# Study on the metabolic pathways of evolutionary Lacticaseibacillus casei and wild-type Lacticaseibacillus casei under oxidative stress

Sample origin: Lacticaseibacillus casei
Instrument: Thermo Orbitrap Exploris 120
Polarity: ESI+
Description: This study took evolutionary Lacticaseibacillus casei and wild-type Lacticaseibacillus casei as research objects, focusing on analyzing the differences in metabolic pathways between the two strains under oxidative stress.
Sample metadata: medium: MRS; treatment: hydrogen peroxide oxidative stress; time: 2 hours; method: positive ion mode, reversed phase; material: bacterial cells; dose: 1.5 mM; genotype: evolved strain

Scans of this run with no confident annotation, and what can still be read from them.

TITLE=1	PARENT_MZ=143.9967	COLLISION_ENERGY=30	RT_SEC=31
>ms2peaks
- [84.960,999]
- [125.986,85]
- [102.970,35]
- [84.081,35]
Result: Probably not a sample metabolite as such: calcium adduct ion, CaC3H6NO3+.

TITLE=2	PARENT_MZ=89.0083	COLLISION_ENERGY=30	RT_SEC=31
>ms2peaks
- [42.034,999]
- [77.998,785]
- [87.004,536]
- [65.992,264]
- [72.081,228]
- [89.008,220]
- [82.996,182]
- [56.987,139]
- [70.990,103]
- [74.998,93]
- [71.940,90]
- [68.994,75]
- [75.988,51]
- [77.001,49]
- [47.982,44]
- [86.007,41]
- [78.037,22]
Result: Unknown.

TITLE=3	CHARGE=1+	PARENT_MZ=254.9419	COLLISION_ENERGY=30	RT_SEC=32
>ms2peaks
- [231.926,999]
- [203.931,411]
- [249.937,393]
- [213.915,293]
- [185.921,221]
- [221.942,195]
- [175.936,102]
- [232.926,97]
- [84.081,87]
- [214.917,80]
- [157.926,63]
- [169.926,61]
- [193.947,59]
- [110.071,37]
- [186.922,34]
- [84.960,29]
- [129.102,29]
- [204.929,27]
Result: Reads as inorganic or metal-containing ion.
